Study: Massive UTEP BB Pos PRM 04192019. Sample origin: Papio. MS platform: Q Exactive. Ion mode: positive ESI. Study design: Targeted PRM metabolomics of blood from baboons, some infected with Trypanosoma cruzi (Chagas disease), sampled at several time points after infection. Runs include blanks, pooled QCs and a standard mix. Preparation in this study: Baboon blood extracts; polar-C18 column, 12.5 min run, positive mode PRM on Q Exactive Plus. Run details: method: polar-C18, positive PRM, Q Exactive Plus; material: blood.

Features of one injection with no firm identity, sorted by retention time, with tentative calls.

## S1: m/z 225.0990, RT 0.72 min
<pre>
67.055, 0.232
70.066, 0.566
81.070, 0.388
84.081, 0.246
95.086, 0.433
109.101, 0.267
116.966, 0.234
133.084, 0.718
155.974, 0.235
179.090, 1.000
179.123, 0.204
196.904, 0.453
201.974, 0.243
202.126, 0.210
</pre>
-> Likely inorganic or metal-containing ion. A better scan would help confirm this.

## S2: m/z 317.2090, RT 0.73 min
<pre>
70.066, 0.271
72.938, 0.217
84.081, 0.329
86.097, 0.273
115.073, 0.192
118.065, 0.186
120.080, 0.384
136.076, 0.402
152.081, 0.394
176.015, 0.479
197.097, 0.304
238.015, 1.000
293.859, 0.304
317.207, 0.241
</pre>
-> Best ion formula, uncertain: C15H29N2O5+. A better scan would help confirm this.

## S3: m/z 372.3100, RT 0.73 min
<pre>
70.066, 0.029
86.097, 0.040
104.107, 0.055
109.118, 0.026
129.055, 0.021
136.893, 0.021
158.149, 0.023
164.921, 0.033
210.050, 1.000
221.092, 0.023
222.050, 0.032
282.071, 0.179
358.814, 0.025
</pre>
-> Best ion formula, uncertain: C21H42NO4+. A better scan would help confirm this. Much of the strong signal is not assigned to this ion.

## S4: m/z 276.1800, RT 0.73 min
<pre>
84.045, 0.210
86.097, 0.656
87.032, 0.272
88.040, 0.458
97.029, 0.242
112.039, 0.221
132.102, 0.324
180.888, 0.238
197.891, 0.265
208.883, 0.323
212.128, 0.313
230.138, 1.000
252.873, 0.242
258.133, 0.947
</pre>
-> Likely inorganic or metal-containing ion. A better scan would help confirm this.

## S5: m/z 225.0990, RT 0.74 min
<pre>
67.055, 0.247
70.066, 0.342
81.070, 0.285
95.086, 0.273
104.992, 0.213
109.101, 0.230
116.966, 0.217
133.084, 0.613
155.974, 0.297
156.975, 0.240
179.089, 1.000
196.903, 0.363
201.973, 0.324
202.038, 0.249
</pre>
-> Likely inorganic or metal-containing ion. A better scan would help confirm this.

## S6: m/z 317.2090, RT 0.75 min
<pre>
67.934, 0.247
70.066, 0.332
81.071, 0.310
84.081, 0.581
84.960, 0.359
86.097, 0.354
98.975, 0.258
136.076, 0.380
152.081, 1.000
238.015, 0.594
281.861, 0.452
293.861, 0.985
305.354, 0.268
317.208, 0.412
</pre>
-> Best ion formula, uncertain: C15H29N2O5+. A better scan would help confirm this.

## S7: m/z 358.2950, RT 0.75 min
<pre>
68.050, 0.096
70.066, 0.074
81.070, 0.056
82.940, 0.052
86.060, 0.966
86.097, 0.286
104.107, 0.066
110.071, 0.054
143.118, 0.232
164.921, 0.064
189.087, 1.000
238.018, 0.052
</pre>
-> Fragments with one fitting formula: 104.107 C5H14NO+, 86.097 C5H12N+, 86.060 C4H8NO+, 81.070 C6H9+, 70.066 C4H8N+, 68.050 C4H6N+. Formula: undetermined. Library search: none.

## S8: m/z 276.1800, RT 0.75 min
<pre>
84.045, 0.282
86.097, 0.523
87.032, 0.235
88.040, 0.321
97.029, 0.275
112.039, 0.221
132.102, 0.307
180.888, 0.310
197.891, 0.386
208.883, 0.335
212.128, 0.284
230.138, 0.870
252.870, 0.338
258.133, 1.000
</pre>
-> Likely inorganic or metal-containing ion. A better scan would help confirm this.

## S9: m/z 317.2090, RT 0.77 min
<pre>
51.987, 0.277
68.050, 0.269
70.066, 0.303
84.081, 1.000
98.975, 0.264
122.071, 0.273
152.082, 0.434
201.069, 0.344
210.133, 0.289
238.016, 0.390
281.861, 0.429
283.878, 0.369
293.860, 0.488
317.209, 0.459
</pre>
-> Best ion formula, uncertain: C15H29N2O5+. A better scan would help confirm this.

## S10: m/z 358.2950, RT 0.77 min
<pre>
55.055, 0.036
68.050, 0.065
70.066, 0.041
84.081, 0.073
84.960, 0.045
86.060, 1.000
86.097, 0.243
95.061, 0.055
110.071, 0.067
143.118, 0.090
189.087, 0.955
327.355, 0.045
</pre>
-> Best ion formula, uncertain: C20H40NO4+. The call may need more than this one scan.

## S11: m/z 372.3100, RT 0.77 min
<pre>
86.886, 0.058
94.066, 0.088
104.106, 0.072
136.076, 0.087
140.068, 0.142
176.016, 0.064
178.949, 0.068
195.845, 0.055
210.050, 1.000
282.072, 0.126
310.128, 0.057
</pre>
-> Fragments with one fitting formula: 104.106 C5H14NO+, 94.066 C6H8N+. Formula: undetermined. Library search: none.

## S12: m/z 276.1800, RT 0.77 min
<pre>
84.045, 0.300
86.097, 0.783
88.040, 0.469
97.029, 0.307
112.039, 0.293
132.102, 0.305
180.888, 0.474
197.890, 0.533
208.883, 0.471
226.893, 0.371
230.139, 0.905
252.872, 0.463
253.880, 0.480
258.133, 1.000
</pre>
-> Likely inorganic or metal-containing ion. A better scan would help confirm this.

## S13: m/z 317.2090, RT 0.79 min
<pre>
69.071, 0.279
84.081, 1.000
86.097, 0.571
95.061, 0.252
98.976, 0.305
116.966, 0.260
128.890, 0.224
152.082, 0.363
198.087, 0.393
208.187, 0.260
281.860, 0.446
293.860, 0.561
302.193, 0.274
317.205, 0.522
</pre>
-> Best ion formula, uncertain: C15H29N2O5+. A better scan would help confirm this.

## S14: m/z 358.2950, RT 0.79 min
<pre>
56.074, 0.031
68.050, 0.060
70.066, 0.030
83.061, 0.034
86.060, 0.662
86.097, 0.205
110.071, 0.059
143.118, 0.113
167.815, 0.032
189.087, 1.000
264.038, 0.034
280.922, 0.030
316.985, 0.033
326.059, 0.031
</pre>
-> Fragments with one fitting formula: 86.097 C5H12N+, 86.060 C4H8NO+, 68.050 C4H6N+. Formula: undetermined. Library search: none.

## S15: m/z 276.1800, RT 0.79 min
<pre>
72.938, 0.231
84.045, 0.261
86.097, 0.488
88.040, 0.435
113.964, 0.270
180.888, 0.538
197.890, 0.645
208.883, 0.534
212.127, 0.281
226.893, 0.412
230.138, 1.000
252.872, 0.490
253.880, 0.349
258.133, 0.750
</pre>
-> Likely inorganic or metal-containing ion. A better scan would help confirm this.

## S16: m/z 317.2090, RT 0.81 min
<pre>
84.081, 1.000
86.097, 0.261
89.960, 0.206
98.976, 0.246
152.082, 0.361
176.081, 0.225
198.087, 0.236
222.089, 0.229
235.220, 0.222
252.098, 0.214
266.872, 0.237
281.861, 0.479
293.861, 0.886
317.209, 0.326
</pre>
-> Best ion formula, uncertain: C15H29N2O5+. A better scan would help confirm this.

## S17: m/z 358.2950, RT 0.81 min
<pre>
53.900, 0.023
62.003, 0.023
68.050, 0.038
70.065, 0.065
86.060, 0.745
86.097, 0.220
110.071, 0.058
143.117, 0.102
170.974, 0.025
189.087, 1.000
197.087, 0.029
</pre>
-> Fragments with one fitting formula: 86.097 C5H12N+, 86.060 C4H8NO+, 70.065 C4H8N+. Formula: undetermined. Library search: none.

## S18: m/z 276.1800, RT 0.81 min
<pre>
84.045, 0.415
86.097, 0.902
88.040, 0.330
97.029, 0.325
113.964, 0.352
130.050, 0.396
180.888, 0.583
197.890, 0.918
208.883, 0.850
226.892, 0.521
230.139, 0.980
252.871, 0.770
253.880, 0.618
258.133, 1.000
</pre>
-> Likely inorganic or metal-containing ion. A better scan would help confirm this.

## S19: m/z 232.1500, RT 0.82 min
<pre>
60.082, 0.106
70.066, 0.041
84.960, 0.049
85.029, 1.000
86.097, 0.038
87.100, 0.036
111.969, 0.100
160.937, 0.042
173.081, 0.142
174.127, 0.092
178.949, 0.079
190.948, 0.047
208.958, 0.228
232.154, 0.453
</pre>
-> Fragments with one fitting formula: 60.082 C3H10N+. Formula: undetermined. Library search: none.

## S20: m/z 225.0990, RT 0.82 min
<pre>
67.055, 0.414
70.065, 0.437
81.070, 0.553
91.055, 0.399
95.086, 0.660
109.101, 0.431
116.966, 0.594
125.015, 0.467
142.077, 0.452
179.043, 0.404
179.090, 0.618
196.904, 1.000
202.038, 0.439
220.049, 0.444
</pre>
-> Likely inorganic or metal-containing ion. A better scan would help confirm this.

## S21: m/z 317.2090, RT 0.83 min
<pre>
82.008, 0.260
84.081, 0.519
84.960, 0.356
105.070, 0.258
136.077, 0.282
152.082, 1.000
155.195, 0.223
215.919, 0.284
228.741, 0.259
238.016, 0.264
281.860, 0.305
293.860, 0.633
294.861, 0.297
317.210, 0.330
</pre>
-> Best ion formula, uncertain: C15H29N2O5+. A better scan would help confirm this.

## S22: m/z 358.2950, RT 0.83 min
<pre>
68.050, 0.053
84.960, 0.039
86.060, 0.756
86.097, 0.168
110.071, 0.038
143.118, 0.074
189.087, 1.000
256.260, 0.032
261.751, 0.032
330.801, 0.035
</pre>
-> Fragments with one fitting formula: 86.097 C5H12N+, 86.060 C4H8NO+, 68.050 C4H6N+. Formula: undetermined. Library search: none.

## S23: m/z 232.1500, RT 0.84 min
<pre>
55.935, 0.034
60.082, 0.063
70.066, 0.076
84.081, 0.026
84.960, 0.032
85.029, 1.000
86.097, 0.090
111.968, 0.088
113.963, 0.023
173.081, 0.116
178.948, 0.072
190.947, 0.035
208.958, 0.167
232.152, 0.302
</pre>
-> Fragments with one fitting formula: 86.097 C5H12N+, 70.066 C4H8N+, 60.082 C3H10N+. Formula: undetermined. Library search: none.

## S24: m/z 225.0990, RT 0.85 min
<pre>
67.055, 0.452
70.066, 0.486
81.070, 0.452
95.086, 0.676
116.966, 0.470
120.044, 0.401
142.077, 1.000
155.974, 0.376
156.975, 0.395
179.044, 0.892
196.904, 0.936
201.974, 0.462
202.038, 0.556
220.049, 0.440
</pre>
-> Likely inorganic or metal-containing ion. A better scan would help confirm this.

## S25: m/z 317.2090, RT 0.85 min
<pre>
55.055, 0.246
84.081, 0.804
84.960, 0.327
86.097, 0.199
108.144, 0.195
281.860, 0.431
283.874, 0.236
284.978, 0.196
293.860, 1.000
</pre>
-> Best ion formula, uncertain: C15H29N2O5+. A better scan would help confirm this.

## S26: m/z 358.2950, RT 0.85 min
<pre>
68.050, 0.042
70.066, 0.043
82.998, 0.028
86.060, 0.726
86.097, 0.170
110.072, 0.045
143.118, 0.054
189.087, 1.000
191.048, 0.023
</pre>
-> Fragments with one fitting formula: 86.097 C5H12N+, 86.060 C4H8NO+. Formula: undetermined. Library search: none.

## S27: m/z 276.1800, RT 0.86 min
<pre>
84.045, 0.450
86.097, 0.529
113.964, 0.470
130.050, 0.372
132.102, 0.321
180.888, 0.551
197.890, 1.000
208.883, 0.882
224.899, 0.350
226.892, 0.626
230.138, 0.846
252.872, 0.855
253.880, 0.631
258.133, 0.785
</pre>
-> Likely inorganic or metal-containing ion. A better scan would help confirm this.

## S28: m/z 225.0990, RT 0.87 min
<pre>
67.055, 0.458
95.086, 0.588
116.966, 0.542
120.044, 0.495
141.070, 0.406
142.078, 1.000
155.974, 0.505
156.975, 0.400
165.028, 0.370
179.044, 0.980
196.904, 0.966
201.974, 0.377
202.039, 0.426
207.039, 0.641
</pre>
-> Fragments with one fitting formula: 141.070 C11H9+, 95.086 C7H11+, 67.055 C5H7+. Formula: undetermined. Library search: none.

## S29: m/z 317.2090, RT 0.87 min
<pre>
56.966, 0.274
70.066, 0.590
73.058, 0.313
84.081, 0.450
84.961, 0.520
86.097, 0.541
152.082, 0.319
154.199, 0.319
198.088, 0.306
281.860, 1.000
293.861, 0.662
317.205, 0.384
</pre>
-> Best ion formula, uncertain: C15H29N2O5+. A better scan would help confirm this.
